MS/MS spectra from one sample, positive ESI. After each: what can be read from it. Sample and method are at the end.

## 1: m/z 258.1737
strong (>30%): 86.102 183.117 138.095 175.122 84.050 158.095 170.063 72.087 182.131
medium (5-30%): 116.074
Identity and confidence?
Not annotated. Eluted at 2.6 min.

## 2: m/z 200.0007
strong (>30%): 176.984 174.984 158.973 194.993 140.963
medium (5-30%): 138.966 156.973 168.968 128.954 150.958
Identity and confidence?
Likely inorganic or metal-containing ion. Eluted at 0.1 min.

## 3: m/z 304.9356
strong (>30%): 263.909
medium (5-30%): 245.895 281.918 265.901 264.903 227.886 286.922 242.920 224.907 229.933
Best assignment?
Likely inorganic or metal-containing ion. Eluted at 0.1 min.

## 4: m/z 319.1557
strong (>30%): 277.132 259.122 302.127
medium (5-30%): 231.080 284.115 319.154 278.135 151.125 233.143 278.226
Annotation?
Ion formula probably C14H19N6O3+. A better scan would help confirm this. Eluted at 2.9 min.
Peak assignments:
151.125 C9H15N2+
231.080 C12H11N2O3+ (loss of C2H8N4)
233.143 C12H17N4O+ (loss of C2H2N2O2)
259.122 C13H15N4O2+ (loss of CH4N2O)
277.132 C13H17N4O3+ (loss of CH2N2)
284.115 C14H14N5O2+ (loss of H2O + NH3)
302.127 C14H16N5O3+ (loss of NH3)
319.154 C14H19N6O3+ (precursor)

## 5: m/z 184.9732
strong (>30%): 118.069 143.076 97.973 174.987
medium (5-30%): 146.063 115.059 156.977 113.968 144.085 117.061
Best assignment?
Likely inorganic or metal-containing ion. A better scan would help confirm this. Eluted at 2.0 min.

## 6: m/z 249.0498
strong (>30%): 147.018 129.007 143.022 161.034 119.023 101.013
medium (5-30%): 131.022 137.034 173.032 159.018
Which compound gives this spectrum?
Reads as calcium adduct ion (CaC11H14N2Cl+). Eluted at 0.3 min.

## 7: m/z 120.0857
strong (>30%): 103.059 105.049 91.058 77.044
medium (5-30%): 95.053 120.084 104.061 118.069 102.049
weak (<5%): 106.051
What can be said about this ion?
Ion formula probably C5H14NS+. The call may need more than this one scan. Eluted at 0.9 min.

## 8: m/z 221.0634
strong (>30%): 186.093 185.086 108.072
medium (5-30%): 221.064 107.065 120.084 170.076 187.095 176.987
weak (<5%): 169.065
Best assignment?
Ion formula probably C9H15Cl2N2+. Eluted at 2.3 min.
Peak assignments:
170.076 C9H13ClN+ (loss of H2ClN)
185.086 C9H14ClN2+ (loss of HCl)
221.064 C9H15Cl2N2+ (precursor)

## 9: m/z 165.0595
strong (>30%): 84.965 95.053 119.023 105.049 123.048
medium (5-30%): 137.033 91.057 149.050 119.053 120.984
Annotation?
Likely inorganic or metal-containing ion. A better scan would help confirm this. Eluted at 0.4 min.

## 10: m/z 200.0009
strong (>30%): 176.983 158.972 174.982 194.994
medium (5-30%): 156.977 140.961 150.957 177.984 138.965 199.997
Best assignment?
Likely inorganic or metal-containing ion. Eluted at 1.4 min.

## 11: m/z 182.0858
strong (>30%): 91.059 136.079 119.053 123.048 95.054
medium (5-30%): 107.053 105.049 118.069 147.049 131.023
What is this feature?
Neutral losses: CH2O2 to 136.079, C2H5NO2 to 107.053. Formula candidates: C6H16NO3S+ (64% of fragment height). Top candidate: [M+H]+ of C6H15NO3S. If C6H16NO3S+: assigned ions: 147.049 C6H11O2S+, 136.079 C5H14NOS+, 123.048 C4H11O2S+, 119.053 C5H11OS+, 118.069 C5H12NS+, 107.053 C4H11OS+, 91.059 C4H11S+. Eluted at 0.5 min.

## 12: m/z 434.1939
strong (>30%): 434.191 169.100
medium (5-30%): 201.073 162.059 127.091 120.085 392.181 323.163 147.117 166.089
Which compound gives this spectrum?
Ion formula probably C17H32N5O4S2+. A better scan would help confirm this. Eluted at 0.8 min.
Peak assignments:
120.085 C5H14NS+
147.117 C11H15+
162.059 C6H12NO2S+
166.089 C9H12NO2+
201.073 C13H13S+
392.181 C15H30N5O3S2+ (loss of C2H2O)
434.191 C17H32N5O4S2+ (precursor)

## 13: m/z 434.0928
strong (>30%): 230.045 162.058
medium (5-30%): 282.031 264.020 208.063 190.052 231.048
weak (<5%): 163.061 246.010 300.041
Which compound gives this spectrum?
Formula candidates: C20H20NO8S+ (98% of fragment height). Eluted at 2.8 min.

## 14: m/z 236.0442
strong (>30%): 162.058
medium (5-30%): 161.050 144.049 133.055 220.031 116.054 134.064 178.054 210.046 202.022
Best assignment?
Formula candidates: C8H14NO3S2+ (68% of fragment height). Eluted at 2.7 min.

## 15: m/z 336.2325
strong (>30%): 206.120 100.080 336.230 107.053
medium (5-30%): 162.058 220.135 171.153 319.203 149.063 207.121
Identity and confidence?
Ion C18H30N3O3+, likely [M+H]+ of C18H29N3O3; structure open. A better scan would help confirm this. Eluted at 2.8 min.
Peak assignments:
206.120 C12H16NO2+
220.135 C13H18NO2+
319.203 C18H27N2O3+ (loss of NH3)
336.230 C18H30N3O3+ (precursor)
Chance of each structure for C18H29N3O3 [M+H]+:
CC(=O)NCCCCNCCCNC(=O)CCc1ccc(O)cc1 (in silico), p=16%
other, p=84%

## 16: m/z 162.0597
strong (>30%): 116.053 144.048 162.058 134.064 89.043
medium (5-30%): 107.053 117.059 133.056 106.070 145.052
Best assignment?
Ion C6H12NO2S+, likely [M+H]+ of C6H11NO2S; structure open. A better scan would help confirm this. Eluted at 2.8 min.
Peak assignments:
89.043 C4H9S+ (loss of C2H3NO2)
106.070 C4H12NS+ (loss of C2O2)
107.053 C4H11OS+ (loss of C2HNO)
116.053 C5H10NS+ (loss of CH2O2)
134.064 C5H12NOS+ (loss of CO)
144.048 C6H10NOS+ (loss of H2O)
162.058 C6H12NO2S+ (precursor)

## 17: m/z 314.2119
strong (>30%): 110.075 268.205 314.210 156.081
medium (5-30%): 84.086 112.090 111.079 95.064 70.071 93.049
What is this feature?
Ion formula probably C15H28N3O4+. A better scan would help confirm this. Eluted at 2.5 min.

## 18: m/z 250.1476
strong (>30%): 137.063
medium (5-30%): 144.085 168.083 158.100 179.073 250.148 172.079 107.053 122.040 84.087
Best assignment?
Formula candidates: C11H24NO3S+ (60% of fragment height). Eluted at 2.5 min.

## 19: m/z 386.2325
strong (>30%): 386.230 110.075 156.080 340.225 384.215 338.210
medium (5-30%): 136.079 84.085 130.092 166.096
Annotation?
Ion formula probably C18H32N3O6+. A better scan would help confirm this. Eluted at 2.9 min.

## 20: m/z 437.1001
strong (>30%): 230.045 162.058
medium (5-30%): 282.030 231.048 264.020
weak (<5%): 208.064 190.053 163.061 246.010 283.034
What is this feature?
Ion formula probably C20H18N2NaO8+. Eluted at 2.8 min.
Peak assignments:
208.064 C10H10NO4+

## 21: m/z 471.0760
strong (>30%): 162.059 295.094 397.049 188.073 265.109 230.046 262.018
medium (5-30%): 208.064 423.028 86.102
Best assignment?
Reads as calcium adduct ion (CaC16H21N3O11+). Eluted at 2.8 min.

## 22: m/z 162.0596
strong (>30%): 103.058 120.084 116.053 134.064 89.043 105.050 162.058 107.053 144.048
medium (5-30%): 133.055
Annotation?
Ion formula probably C6H12NO2S+. A better scan would help confirm this. Eluted at 0.8 min.
Peak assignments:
89.043 C4H9S+ (loss of C2H3NO2)
103.058 C5H11S+ (loss of CHNO2)
107.053 C4H11OS+ (loss of C2HNO)
116.053 C5H10NS+ (loss of CH2O2)
134.064 C5H12NOS+ (loss of CO)
144.048 C6H10NOS+ (loss of H2O)
162.058 C6H12NO2S+ (precursor)

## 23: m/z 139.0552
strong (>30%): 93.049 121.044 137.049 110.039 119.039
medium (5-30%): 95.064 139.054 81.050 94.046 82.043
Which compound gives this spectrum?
Neutral losses: H2O to 121.044, CH2O2 to 93.049. Eluted at 0.4 min.

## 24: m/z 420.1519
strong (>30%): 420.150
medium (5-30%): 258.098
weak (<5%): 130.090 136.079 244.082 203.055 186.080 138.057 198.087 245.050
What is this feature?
Ion formula probably C15H27NNaO11+. A better scan would help confirm this. Eluted at 0.7 min.
Peak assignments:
138.057 C7H8NO2+
245.050 C6H13O10+
420.150 C15H27NNaO11+ (precursor)
Chance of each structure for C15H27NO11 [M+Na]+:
beta-Galp-(1->4)-GlcpNAc-OMe, COC1OC(CO)C(OC2OC(CO)C(O)C(O)C2O)C(O)C1NC(C)=O, p=8%
COCC1OC(O)C(NC(C)=O)C(OC2OC(CO)C(O)C(O)C2O)C1O, p=6%
COC1OC(CO)C(O)C(OC2OC(CO)C(O)C(O)C2O)C1NC(C)=O, p=4%
COC1OC(COC2OC(CO)C(O)C(O)C2O)C(O)C(O)C1NC(C)=O, p=4%
COC1OC(CNC(C)=O)C(OC2OC(CO)C(O)C(O)C2O)C(O)C1O, p=3%
other, p=75%

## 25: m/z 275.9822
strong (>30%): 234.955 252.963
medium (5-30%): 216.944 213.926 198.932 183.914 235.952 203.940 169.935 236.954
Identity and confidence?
Likely inorganic or metal-containing ion. Eluted at 0.2 min.

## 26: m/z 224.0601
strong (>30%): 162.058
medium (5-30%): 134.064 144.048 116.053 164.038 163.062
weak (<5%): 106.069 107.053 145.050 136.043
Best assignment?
Ion formula probably C7H14NO5S+. Another ion of the same compound would help confirm this. Eluted at 0.9 min.
Peak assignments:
116.053 C5H10NS+
134.064 C5H12NOS+ (loss of C2H2O4)
144.048 C6H10NOS+ (loss of CH4O4)
162.058 C6H12NO2S+ (loss of CH2O3)
164.038 C5H10NO3S+ (loss of C2H4O2)

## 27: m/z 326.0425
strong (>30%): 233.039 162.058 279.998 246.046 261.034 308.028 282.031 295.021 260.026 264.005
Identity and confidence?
Likely Urothion, CSc1c(C(O)CO)sc2nc3nc(N)[nH]c(=O)c3nc12 (C11H11N5O3S2, [M+H]+). Eluted at 2.8 min.
Peak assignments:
246.046 C10H8N5OS+ (loss of CH4O2S)
260.026 C10H6N5O2S+ (loss of CH6OS)
279.998 C9H6N5O2S2+ (loss of C2H6O)
308.028 C11H10N5O2S2+ (loss of H2O)
Chance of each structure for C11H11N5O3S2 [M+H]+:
Urothion, CSc1c(C(O)CO)sc2nc3nc(N)[nH]c(=O)c3nc12, p=79%
other, p=21%

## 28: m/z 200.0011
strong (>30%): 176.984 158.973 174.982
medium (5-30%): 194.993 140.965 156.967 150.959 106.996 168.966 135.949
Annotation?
Likely inorganic or metal-containing ion. Eluted at 2.0 min.

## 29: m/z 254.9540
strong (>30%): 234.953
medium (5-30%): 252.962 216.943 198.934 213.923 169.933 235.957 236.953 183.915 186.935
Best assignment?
Likely inorganic or metal-containing ion. Eluted at 0.0 min.

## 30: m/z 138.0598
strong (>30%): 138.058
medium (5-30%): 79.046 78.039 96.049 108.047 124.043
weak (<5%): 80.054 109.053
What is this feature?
Neutral losses: C2H2O to 96.049, C2H4O2 to 78.039. Eluted at 2.5 min.

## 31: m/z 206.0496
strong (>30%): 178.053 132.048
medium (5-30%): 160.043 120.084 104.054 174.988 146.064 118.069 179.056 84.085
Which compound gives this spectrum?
Ion C7H12NO4S+, likely [M+H]+ of C7H11NO4S; structure open. A better scan would help confirm this. Eluted at 2.6 min.
Peak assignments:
104.054 C4H10NS+
118.069 C5H12NS+ (loss of C2O4)
132.048 C5H10NOS+ (loss of C2H2O3)
160.043 C6H10NO2S+ (loss of CH2O2)
178.053 C6H12NO3S+ (loss of CO)

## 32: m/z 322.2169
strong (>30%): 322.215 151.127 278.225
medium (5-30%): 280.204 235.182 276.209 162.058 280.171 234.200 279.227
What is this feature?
Neutral losses: C3H6 to 280.171. Formula candidates: C15H33NO4P+ (63% of fragment height). Top candidate: [M+H]+ of C15H32NO4P. If C15H33NO4P+: fragments: 280.204 C13H31NO3P+, 280.171 C12H27NO4P+. Eluted at 2.9 min.

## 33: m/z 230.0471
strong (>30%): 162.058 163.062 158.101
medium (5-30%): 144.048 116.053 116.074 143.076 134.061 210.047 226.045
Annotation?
Ion C7H13NNaO4S+, likely [M+Na]+ of C7H13NO4S; structure open. Another ion of the same compound would help confirm this. Eluted at 2.8 min.
Peak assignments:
116.053 C5H10NS+
144.048 C6H10NOS+ (loss of CH3NaO3)
162.058 C6H12NO2S+ (loss of CHNaO2)

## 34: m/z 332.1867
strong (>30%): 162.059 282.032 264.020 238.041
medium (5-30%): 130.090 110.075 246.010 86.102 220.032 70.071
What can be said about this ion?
Ion formula probably C19H26NO4+. A better scan would help confirm this. Much of the strong signal is not assigned to this ion. Eluted at 2.7 min.

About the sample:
Species: Mus musculus
Mass spectrometer: impact
This injection: health: Chagas disease (infected); time: day 0 post-infection; method: LC-MS C18 positive ESI, maXis Impact; treatment: Trypanosoma cruzi infection (CL+Luc); material: feces; infection phase: pre; extract: 50% methanol; latitude and longitude as deposited: 32.84 N, 117.26 W
